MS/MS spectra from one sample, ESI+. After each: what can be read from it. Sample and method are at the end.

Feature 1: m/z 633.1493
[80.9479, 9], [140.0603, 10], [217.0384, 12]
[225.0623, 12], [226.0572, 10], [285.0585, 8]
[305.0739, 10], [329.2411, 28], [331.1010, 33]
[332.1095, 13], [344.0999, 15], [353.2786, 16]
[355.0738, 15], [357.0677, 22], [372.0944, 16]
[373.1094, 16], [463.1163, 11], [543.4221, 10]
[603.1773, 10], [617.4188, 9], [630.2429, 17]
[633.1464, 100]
Best ion formula, uncertain: C27H30NaO16+. This ion alone may not settle the call. (p = 0.64). Elutes at 345 s.
Peak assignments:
  225.0623 C7H13O8+
  305.0739 C8H17O12+
  355.0738 C8H19O15+
  463.1163 C20H24NaO11+
  633.1464 precursor

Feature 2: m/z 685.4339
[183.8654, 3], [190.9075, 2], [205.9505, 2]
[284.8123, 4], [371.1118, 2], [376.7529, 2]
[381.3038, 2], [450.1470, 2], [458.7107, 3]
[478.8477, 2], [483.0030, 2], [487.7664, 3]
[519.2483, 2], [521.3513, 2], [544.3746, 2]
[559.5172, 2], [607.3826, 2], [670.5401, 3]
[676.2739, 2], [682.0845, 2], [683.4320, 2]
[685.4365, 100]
Composition C42H63NaO4P+; not identified further. This ion alone may not settle the call. Elutes at 371 s.

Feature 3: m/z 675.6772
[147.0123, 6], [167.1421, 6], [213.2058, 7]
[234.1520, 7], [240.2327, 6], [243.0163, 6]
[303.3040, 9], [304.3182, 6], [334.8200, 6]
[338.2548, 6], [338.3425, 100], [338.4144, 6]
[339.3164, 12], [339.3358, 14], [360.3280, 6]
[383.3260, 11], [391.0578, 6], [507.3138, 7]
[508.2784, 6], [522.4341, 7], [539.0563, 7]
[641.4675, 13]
Composition C44H87N2O2+; not identified further. This scan alone may not settle the call. (p = 0.94). Elutes at 357 s.
Peak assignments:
  167.1421 C11H19O+
  240.2327 C15H30NO+
  338.3425 C22H44NO+
  339.3358 C21H43N2O+
  360.3280 C24H42NO+

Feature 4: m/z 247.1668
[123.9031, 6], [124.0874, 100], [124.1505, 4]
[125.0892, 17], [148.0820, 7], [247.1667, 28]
Best ion formula, uncertain: C16H23O2+. This scan alone may not settle the call. (p = 0.87). Elutes at 343 s.

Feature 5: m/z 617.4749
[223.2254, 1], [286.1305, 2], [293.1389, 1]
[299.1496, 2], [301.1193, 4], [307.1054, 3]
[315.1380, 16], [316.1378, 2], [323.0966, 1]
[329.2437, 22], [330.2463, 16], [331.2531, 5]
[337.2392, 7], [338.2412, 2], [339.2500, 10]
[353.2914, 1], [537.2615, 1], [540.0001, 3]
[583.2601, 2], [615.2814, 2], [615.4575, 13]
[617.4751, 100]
Best ion formula, uncertain: C36H66NaO6+. This scan alone may not settle the call. Elutes at 346 s.

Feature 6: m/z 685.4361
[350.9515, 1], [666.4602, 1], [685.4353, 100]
Composition C42H63NaO4P+; not identified further. This ion alone may not settle the call. Elutes at 375 s.

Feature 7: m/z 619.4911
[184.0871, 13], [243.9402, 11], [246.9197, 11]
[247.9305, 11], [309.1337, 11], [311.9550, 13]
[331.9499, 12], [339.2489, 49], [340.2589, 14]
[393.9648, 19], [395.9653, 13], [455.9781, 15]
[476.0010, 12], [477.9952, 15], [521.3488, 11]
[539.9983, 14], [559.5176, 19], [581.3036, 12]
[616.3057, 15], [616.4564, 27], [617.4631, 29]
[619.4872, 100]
Best ion formula, uncertain: C36H68NaO6+. This ion alone may not settle the call. Much of the strong signal is not assigned to this ion. Elutes at 360 s.

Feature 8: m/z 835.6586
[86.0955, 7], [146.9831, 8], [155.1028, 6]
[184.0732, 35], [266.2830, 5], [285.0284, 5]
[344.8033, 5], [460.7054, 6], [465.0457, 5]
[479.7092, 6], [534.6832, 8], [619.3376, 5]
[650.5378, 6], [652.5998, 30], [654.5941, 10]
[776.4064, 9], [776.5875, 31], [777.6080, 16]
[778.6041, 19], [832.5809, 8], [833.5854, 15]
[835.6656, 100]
Best ion formula, uncertain: C47H93N2NaO6P+. This ion alone may not settle the call. (p = 0.86). Elutes at 353 s.
Peak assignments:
  86.0955 C5H12N+
  155.1028 C7H16NaO2+
  266.2830 C18H36N+
  776.5875 C44H84NNaO6P+ (C3H9N lost)
  777.6080 C45H87NaO6P+ (C2H6N2 lost)
  778.6041 C44H86NNaO6P+ (C3H7N lost)
  835.6656 precursor

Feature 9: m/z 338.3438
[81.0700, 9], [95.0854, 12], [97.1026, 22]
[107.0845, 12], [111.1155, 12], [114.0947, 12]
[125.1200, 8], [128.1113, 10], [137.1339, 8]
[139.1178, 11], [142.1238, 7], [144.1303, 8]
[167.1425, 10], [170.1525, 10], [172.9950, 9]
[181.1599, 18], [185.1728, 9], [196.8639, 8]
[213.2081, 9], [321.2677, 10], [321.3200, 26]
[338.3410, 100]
Composition C22H44NO+; not identified further. This scan alone may not settle the call. (p = 0.98). Elutes at 355 s.
Peak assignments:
  81.0700 C6H9+
  95.0854 C7H11+
  97.1026 C7H13+
  107.0845 C8H11+
  111.1155 C8H15+
  137.1339 C10H17+
  142.1238 C8H16NO+
  167.1425 C11H19O+
  170.1525 C10H20NO+
  181.1599 C12H21O+
  338.3410 precursor

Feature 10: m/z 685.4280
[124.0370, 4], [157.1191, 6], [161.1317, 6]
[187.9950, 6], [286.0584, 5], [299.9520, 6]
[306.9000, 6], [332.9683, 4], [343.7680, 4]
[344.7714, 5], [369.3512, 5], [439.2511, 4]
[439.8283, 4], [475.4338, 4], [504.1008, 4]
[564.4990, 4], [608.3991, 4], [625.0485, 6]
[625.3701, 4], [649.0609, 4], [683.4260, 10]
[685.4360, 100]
Best ion formula, uncertain: C42H63NaO4P+. This ion alone may not settle the call. Elutes at 368 s.

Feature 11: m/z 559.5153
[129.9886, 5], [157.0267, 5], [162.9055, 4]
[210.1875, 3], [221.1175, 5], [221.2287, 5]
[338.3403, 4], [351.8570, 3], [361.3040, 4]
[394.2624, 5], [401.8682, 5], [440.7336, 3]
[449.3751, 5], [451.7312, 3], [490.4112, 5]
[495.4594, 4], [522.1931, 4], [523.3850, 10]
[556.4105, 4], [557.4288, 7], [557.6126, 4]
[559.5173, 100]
Best ion formula, uncertain: C34H68N2NaO2+. This ion alone may not settle the call. Elutes at 358 s.

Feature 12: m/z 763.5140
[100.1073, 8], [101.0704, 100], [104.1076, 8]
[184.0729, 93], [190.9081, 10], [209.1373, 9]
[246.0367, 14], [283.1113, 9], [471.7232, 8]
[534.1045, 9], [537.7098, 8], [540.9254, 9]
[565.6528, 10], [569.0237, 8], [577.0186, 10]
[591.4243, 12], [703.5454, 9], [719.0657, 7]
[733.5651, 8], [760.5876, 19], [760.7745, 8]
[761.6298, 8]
Low-mass fragments fit 104.1076 C5H14NO+, 101.0704 C4H9N2O+. Elutes at 377 s.

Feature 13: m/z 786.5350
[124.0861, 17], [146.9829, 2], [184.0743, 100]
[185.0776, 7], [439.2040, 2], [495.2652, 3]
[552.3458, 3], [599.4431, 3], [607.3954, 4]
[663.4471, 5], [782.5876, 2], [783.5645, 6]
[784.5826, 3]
Best ion formula, uncertain: C42H77NO10P+. This scan alone may not settle the call. (p = 0.73). Elutes at 377 s.
Peak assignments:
  607.3954 C31H60O9P+

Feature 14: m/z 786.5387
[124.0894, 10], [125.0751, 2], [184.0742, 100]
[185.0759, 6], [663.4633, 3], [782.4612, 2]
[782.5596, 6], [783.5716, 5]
Best ion formula, uncertain: C42H77NO10P+. This scan alone may not settle the call. (p = 0.60). Elutes at 377 s.

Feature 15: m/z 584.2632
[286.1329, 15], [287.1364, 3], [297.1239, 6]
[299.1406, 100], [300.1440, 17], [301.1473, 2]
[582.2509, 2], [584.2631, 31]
Candidate ion formulas, none certain: C35H38NO7+ (96% of fragment height). Elutes at 347 s.

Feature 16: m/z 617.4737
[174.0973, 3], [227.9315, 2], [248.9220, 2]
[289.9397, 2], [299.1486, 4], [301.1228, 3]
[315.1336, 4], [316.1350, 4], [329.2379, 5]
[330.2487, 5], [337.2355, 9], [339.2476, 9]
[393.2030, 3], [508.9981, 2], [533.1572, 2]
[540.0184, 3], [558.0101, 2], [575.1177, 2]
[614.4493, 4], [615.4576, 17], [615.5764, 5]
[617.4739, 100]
Best ion formula, uncertain: C36H66NaO6+. This scan alone may not settle the call. Elutes at 348 s.

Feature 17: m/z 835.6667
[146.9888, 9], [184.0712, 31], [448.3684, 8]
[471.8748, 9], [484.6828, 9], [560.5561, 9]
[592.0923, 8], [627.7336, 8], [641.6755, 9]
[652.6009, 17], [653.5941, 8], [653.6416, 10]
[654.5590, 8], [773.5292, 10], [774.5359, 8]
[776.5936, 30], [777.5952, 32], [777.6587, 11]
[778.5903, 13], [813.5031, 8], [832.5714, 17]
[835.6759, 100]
Composition C47H93N2NaO6P+; not identified further. This ion alone may not settle the call. Elutes at 361 s.

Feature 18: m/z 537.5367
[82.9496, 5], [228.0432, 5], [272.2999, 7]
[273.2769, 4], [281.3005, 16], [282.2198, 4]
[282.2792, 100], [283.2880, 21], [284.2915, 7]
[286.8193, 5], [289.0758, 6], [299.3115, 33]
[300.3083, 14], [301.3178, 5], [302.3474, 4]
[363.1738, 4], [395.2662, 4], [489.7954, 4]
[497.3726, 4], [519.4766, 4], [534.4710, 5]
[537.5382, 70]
[M+H]+ of C34H68N2O2; a weak lead is N-[2-(hexadecanoylamino)ethyl]hexadecanamide, CCCCCCCCCCCCCCCC(=O)NCCNC(=O)CCCCCCCCCCCCCCC or something close to it. This scan alone may not settle the call. (p = 0.63). Elutes at 361 s.
Peak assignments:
  273.2769 C17H37O2+
  282.2792 C18H36NO+
  537.5382 precursor
Possible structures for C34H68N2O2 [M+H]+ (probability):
  N-[2-(hexadecanoylamino)ethyl]hexadecanamide, CCCCCCCCCCCCCCCC(=O)NCCNC(=O)CCCCCCCCCCCCCCC 0.63
  other 0.37

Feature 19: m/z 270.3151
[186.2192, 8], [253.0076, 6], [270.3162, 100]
Best ion formula, uncertain: C18H40N+. This scan alone may not settle the call. Elutes at 396 s.

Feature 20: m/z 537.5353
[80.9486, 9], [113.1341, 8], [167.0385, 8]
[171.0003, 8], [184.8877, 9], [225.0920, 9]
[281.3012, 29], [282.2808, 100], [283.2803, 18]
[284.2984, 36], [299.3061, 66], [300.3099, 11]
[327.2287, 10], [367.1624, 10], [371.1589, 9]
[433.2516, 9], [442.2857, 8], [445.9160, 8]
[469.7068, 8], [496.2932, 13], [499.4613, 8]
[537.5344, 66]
Best ion formula, uncertain: C34H69N2O2+. (p = 0.53). Elutes at 359 s.
Peak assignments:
  113.1341 C8H17+
  282.2808 C18H36NO+
  299.3061 C18H39N2O+
  537.5344 precursor
Possible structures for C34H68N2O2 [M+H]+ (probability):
  N-[2-(hexadecanoylamino)ethyl]hexadecanamide, CCCCCCCCCCCCCCCC(=O)NCCNC(=O)CCCCCCCCCCCCCCC 0.26
  other 0.74

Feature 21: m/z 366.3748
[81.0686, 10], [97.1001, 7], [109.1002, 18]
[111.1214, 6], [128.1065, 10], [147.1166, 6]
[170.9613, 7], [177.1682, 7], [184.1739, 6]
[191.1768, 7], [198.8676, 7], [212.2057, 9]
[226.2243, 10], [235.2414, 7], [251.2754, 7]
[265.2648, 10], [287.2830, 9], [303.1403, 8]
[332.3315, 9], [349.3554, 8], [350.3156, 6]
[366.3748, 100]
Best ion formula, uncertain: C24H48NO+. This scan alone may not settle the call. Elutes at 381 s.

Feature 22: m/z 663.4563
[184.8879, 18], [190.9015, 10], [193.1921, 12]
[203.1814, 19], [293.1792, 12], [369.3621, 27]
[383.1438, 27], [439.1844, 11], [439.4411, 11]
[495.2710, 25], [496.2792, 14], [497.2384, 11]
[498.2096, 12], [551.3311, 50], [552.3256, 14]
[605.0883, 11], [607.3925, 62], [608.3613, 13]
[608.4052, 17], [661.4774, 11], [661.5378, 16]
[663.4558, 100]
[M+H]+ of C42H63O4P; a weak lead is Tris(2,4-di-tert-butylphenyl)phosphate, CC(C)(C)c1ccc(OP(=O)(Oc2ccc(C(C)(C)C)cc2C(C)(C)C)Oc2ccc(C(C)(C)C)cc2C(C)(C)C)c(C(C)(C)C)c1 or something close to it. Elutes at 374 s.

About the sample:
Organism or sample type: Homo sapiens
MS platform: maXis
Preparation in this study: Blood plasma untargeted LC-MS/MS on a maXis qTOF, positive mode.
Material: blood plasma
Time: 480 min after dosing
Treatment: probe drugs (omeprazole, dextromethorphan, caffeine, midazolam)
Method: LC-MS/MS positive mode maXis
Clinical group: after antibiotics
Project: INN - Drug Metabolism Blood
Repository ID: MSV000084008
